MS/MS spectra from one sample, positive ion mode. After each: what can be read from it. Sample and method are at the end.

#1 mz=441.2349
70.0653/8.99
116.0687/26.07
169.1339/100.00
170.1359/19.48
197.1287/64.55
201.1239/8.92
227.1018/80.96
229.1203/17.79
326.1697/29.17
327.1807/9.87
Likely formula C20H32N4O7 ([M+H]+, ion C20H33N4O7+). Retention time: 71 s.

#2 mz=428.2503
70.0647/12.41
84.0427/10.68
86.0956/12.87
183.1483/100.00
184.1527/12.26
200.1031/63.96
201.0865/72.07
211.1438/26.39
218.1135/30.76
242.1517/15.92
[M+H]+ of C19H33N5O6; a weak lead is CC(C)CC(NC(=O)C1CCCN1)C(=O)NC(CCC(N)=O)C(=O)NC(C)C(=O)O or something close to it. Confidence 0.53. Retention time: 62 s.
Peak formulas, by exact mass: 70.0647 C4H8N+; 84.0427 C4H6NO+; 86.0956 C5H12N+; 183.1483 C10H19N2O+; 201.0865 C8H13N2O4+; 211.1438 C11H19N2O2+; 242.1517 C16H20NO+
Candidates for C19H33N5O6 [M+H]+, with the chance of each: CC(C)CC(NC(=O)C1CCCN1)C(=O)NC(CCC(N)=O)C(=O)NC(C)C(=O)O: 0.32; CCC(C)C(NC(=O)C1CCCN1)C(=O)NC(CCC(N)=O)C(=O)NC(C)C(=O)O: 0.25; none of these: 0.43

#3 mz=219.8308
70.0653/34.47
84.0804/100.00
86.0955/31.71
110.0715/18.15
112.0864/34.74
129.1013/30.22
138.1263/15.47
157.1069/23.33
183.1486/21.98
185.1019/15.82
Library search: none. No confident formula. Retention time: 33 s.

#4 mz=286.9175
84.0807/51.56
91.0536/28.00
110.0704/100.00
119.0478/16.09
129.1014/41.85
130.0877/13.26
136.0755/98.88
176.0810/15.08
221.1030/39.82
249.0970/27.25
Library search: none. No confident formula. Fragments with one fitting formula: 84.0807 C5H10N+. Possible markers: 84.0807 (lysine or pipecolate immonium). Retention time: 48 s.

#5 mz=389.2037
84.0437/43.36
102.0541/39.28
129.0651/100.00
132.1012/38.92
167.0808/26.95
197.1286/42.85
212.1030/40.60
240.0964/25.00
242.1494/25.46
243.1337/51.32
[M+H]+ of C16H28N4O7; a weak lead is Glu-Gln-Leu, CC(C)CC(NC(=O)C(CCC(N)=O)NC(=O)C(N)CCC(=O)O)C(=O)O or something close to it. Confidence 0.51. Retention time: 62 s.
Peak formulas, by exact mass: 84.0437 C4H6NO+; 102.0541 C4H8NO2+; 129.0651 C5H9N2O2+; 132.1012 C6H14NO2+; 167.0808 C8H11N2O2+; 240.0964 C10H14N3O4+
Candidates for C16H28N4O7 [M+H]+, with the chance of each: Glu-Gln-Leu, CC(C)CC(NC(=O)C(CCC(N)=O)NC(=O)C(N)CCC(=O)O)C(=O)O: 0.24; Glu-Gln-Ile, CCC(C)C(NC(=O)C(CCC(N)=O)NC(=O)C(N)CCC(=O)O)C(=O)O: 0.06; Gln-Glu-Leu, CC(C)CC(NC(=O)C(CCC(=O)O)NC(=O)C(N)CCC(N)=O)C(=O)O: 0.03; none of these: 0.67

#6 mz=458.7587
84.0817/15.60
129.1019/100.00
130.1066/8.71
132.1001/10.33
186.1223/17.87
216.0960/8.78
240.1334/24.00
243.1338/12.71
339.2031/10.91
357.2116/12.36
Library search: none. No confident formula. Retention time: 79 s.

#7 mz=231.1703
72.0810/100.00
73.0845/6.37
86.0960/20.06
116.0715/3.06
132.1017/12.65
Likely formula C11H22N2O3 ([M+H]+, ion C11H23N2O3+). This scan alone may not settle the call. Confidence 0.73. Retention time: 76 s.
Peak formulas, by exact mass: 72.0810 C4H10N+; 86.0960 C5H12N+; 132.1017 C6H14NO2+
Candidates for C11H22N2O3 [M+H]+, with the chance of each: Valylleucine, CC(C)CC(NC(=O)C(N)C(C)C)C(=O)O: 0.08; ValylIsoleucine, CCC(C)C(NC(=O)C(N)C(C)C)C(=O)O: 0.05; none of these: 0.87

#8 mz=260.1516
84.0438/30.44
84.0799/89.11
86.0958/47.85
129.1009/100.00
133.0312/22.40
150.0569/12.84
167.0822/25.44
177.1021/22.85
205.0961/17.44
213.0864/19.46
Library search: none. No confident formula. Fragments with one fitting formula: 86.0958 C5H12N+, 84.0799 C5H10N+, 84.0438 C4H6NO+. Possible markers: 86.0958 (leucine or isoleucine immonium), 84.0799 (lysine or pipecolate immonium), 84.0438 (glutamate or glutamine fragment). Retention time: 33 s.

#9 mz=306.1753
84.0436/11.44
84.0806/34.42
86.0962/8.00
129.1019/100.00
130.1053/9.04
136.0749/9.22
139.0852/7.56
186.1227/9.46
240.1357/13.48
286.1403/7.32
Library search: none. No confident formula. Fragments with one fitting formula: 86.0962 C5H12N+, 84.0806 C5H10N+, 84.0436 C4H6NO+. Possible markers: 84.0806 (lysine or pipecolate immonium). Retention time: 79 s.

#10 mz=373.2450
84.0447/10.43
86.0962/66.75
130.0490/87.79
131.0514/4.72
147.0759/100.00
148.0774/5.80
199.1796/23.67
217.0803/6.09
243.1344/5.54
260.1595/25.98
[M+H]+ of C17H32N4O5; a weak lead is Ile-Ile-Gln, CCC(C)C(N)C(=O)NC(C(=O)NC(CCC(N)=O)C(=O)O)C(C)CC or something close to it. Confidence 0.52. Retention time: 66 s.
Peak formulas, by exact mass: 84.0447 C4H6NO+; 86.0962 C5H12N+; 130.0490 C5H8NO3+; 147.0759 C5H11N2O3+; 199.1796 C11H23N2O+; 217.0803 C8H13N2O5+
Candidates for C17H32N4O5 [M+H]+, with the chance of each: Leu-Leu-Gln, CC(C)CC(N)C(=O)NC(CC(C)C)C(=O)NC(CCC(N)=O)C(=O)O: 0.12; Ile-Ile-Gln, CCC(C)C(N)C(=O)NC(C(=O)NC(CCC(N)=O)C(=O)O)C(C)CC: 0.09; Leu-Ile-Gln, CCC(C)C(NC(=O)C(N)CC(C)C)C(=O)NC(CCC(N)=O)C(=O)O: 0.08; Ile-Leu-Gln, CCC(C)C(N)C(=O)NC(CC(C)C)C(=O)NC(CCC(N)=O)C(=O)O: 0.07; none of these: 0.64

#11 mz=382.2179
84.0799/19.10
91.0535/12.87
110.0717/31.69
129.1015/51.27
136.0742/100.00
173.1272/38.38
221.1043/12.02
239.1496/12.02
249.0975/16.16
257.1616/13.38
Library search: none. No confident formula. Fragments with one fitting formula: 91.0535 C7H7+, 84.0799 C5H10N+. Possible markers: 84.0799 (lysine or pipecolate immonium). Retention time: 47 s.

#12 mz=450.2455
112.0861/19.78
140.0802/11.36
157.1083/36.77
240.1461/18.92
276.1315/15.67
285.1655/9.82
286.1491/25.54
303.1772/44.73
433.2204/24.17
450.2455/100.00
[M+H]+ of C20H31N7O5; probably Arg-Gln-Phe, NC(=O)CCC(NC(=O)C(N)CCCN=C(N)N)C(=O)NC(Cc1ccccc1)C(=O)O or a near isomer. Confidence 0.74. Retention time: 35 s.
Peak formulas, by exact mass: 112.0861 C5H10N3+; 140.0802 C6H10N3O+; 240.1461 C15H18N3+; 276.1315 C14H18N3O3+; 286.1491 C11H20N5O4+; 450.2455 precursor
Candidates for C20H31N7O5 [M+H]+, with the chance of each: Arg-Gln-Phe, NC(=O)CCC(NC(=O)C(N)CCCN=C(N)N)C(=O)NC(Cc1ccccc1)C(=O)O: 0.74; none of these: 0.26

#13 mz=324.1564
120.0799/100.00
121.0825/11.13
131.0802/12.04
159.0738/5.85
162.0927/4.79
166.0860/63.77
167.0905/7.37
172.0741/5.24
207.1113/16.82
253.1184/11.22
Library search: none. Formula candidates: C12H26N3O5S+ 0.09. Retention time: 82 s.

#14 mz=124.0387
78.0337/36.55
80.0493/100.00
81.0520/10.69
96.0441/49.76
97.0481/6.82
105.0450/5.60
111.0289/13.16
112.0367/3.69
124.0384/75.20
[M+H]+ of C6H5NO2, probably nicotinic acid, O=C(O)c1cccnc1. Confidence 0.87. Retention time: 20 s.
Peak formulas, by exact mass: 78.0337 C5H4N+; 80.0493 C5H6N+; 96.0441 C5H6NO+; 124.0384 precursor
Candidates for C6H5NO2 [M+H]+, with the chance of each: nicotinic acid, O=C(O)c1cccnc1: 0.87; none of these: 0.13

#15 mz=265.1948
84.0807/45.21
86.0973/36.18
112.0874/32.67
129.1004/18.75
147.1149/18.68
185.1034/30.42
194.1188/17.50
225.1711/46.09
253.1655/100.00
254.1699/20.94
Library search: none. No confident formula. Retention time: 56 s.

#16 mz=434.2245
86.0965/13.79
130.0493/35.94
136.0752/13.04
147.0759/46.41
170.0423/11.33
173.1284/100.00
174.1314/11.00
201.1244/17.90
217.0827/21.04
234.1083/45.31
Likely formula C17H31N5O8 ([M+H]+, ion C17H32N5O8+). Confidence 0.98. Retention time: 25 s.
Peak formulas, by exact mass: 86.0965 C5H12N+; 130.0493 C5H8NO3+; 136.0752 C8H10NO+; 147.0759 C5H11N2O3+; 170.0423 C7H8NO4+; 201.1244 C14H17O+
Candidates for C17H31N5O8 [M+H]+, with the chance of each: CCC(C)C(NC(=O)C(N)CO)C(=O)NC(CO)C(=O)NC(CCC(N)=O)C(=O)O (in silico): 0.08; CC(C)CC(NC(=O)C(N)CO)C(=O)NC(CO)C(=O)NC(CCC(N)=O)C(=O)O (in silico): 0.07; none of these: 0.85

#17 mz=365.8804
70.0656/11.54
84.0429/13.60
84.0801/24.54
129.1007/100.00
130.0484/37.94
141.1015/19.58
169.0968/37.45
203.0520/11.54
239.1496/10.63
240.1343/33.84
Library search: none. No confident formula. Fragments with one fitting formula: 130.0484 C5H8NO3+, 84.0801 C5H10N+, 70.0656 C4H8N+. Possible markers: 84.0801 (lysine or pipecolate immonium). Retention time: 50 s.

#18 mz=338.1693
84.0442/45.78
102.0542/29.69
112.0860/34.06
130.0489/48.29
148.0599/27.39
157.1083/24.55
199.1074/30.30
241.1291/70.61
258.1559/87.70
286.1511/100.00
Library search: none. Formula candidates: C16H24N3O5+ 0.21. Fragments with one fitting formula: 130.0489 C5H8NO3+, 102.0542 C4H8NO2+, 84.0442 C4H6NO+. Possible markers: 84.0442 (glutamate or glutamine fragment). Retention time: 36 s.

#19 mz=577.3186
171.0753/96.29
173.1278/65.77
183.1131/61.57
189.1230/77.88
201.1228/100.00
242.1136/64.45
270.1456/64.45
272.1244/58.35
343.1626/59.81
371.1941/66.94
[M+H]+ of C24H44N6O10; probably CC(NC(=O)C(NC(=O)C(CO)NC(=O)C(NC(=O)C(N)C(C)C)C(C)O)C(C)O)C(=O)NC(C(=O)O)C(C)C or a near isomer. Confidence 0.71. Retention time: 80 s.
Peak formulas, by exact mass: 171.0753 C7H11N2O3+; 173.1278 C8H17N2O2+; 189.1230 C8H17N2O3+; 201.1228 C9H17N2O3+; 270.1456 C17H20NO2+; 272.1244 C16H18NO3+; 371.1941 C21H27N2O4+
Candidates for C24H44N6O10 [M+H]+, with the chance of each: CC(NC(=O)C(NC(=O)C(CO)NC(=O)C(NC(=O)C(N)C(C)C)C(C)O)C(C)O)C(=O)NC(C(=O)O)C(C)C: 0.71; none of these: 0.29

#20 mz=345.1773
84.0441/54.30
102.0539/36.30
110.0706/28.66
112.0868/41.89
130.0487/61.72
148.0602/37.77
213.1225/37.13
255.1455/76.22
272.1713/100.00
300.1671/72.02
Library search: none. Formula candidates: C19H25N2O4+ 0.43. Fragments with one fitting formula: 130.0487 C5H8NO3+, 102.0539 C4H8NO2+, 84.0441 C4H6NO+. Possible markers: 84.0441 (glutamate or glutamine fragment). Retention time: 82 s.

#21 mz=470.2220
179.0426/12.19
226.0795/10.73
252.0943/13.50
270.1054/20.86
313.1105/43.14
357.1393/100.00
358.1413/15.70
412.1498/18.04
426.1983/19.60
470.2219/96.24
Best ion formula, uncertain: C18H33N5NaO8+. This ion alone may not settle the call. Confidence 0.52. Retention time: 64 s.
Peak formulas, by exact mass: 179.0426 C8H7N2O3+; 470.2219 precursor

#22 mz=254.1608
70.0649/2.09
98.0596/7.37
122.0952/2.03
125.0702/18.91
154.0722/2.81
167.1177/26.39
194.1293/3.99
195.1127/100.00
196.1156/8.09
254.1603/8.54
The ion is C11H20N5O2+. This scan alone may not settle the call. Retention time: 24 s.

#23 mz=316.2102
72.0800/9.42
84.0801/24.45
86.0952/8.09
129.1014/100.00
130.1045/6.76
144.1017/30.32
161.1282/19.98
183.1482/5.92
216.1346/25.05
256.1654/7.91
Best ion formula, uncertain: C16H30NO5+. The call may need more than this one scan. Some main peaks are unassigned, so the spectrum may be mixed. Retention time: 27 s.

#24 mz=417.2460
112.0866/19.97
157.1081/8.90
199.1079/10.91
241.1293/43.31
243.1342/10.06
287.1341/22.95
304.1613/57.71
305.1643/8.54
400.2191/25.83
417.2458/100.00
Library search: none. Formula candidates: C22H33N4O4+ 0.68. Assuming C22H33N4O4+: fragments: 400.2191 C22H30N3O4+, 304.1613 C16H22N3O3+, 287.1341 C16H19N2O3+, 112.0866 C5H10N3+. Neutral losses: NH3 to 400.2191. Retention time: 30 s.

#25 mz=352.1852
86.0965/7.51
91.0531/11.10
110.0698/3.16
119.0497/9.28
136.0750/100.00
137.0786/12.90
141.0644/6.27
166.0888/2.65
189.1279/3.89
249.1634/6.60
[M+H]+ of C17H25N3O5; a weak lead is Tyr-Leu-Gly, CC(C)CC(NC(=O)C(N)Cc1ccc(O)cc1)C(=O)NCC(=O)O or something close to it. Confidence 0.52. Retention time: 74 s.
Peak formulas, by exact mass: 86.0965 C5H12N+; 91.0531 C7H7+; 136.0750 C8H10NO+; 141.0644 C6H9N2O2+
Candidates for C17H25N3O5 [M+H]+, with the chance of each: Tyr-Leu-Gly, CC(C)CC(NC(=O)C(N)Cc1ccc(O)cc1)C(=O)NCC(=O)O: 0.12; Tyr-Ile-Gly, CCC(C)C(NC(=O)C(N)Cc1ccc(O)cc1)C(=O)NCC(=O)O: 0.05; none of these: 0.83

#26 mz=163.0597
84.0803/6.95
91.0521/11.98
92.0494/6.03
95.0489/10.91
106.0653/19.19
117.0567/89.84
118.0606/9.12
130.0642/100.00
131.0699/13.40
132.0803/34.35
The ion is C6H11O5+. Some main peaks are unassigned, so the spectrum may be mixed. Retention time: 19 s.

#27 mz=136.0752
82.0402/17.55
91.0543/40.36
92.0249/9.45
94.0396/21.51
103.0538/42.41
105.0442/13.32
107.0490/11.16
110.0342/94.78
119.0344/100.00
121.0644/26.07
Best ion formula, uncertain: C8H10NO+. This scan alone may not settle the call. Some main peaks are unassigned, so the spectrum may be mixed. Retention time: 21 s.

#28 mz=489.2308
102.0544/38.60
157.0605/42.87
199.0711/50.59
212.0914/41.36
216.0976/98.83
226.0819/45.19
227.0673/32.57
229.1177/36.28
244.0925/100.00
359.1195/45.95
[M+H]+ of C19H32N6O9; a weak lead is CCC(C)C(NC(=O)C(CC(N)=O)NC(=O)C(CCC(=O)O)NC(=O)C(N)CC(N)=O)C(=O)O or something close to it. Confidence 0.52. Retention time: 61 s.
Peak formulas, by exact mass: 102.0544 C4H8NO2+; 157.0605 C6H9N2O3+
Candidates for C19H32N6O9 [M+H]+, with the chance of each: CCC(C)C(NC(=O)C(CC(N)=O)NC(=O)C(CCC(=O)O)NC(=O)C(N)CC(N)=O)C(=O)O: 0.25; CC(C)CC(NC(=O)C(CC(N)=O)NC(=O)C(CCC(=O)O)NC(=O)C(N)CC(N)=O)C(=O)O (in silico): 0.08; none of these: 0.67

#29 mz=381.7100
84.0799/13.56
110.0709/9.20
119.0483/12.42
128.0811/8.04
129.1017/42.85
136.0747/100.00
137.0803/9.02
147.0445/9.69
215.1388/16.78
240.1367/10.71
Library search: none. No confident formula. Fragments with one fitting formula: 84.0799 C5H10N+. Retention time: 45 s.

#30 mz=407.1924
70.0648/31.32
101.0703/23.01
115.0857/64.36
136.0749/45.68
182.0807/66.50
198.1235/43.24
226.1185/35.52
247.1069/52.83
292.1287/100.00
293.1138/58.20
[M+H]+ of C19H26N4O6; probably Pro-Gln-Tyr, NC(=O)CCC(NC(=O)C1CCCN1)C(=O)NC(Cc1ccc(O)cc1)C(=O)O or a near isomer. Likely class: Polypeptides. Confidence 0.79. Retention time: 46 s.
Peak formulas, by exact mass: 70.0648 C4H8N+; 101.0703 C4H9N2O+; 115.0857 C5H11N2O+; 136.0749 C8H10NO+; 182.0807 C9H12NO3+; 247.1069 C13H15N2O3+
Candidates for C19H26N4O6 [M+H]+, with the chance of each: Pro-Gln-Tyr, NC(=O)CCC(NC(=O)C1CCCN1)C(=O)NC(Cc1ccc(O)cc1)C(=O)O: 0.79; none of these: 0.21

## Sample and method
Source: Mus musculus
Instrument: impact
Study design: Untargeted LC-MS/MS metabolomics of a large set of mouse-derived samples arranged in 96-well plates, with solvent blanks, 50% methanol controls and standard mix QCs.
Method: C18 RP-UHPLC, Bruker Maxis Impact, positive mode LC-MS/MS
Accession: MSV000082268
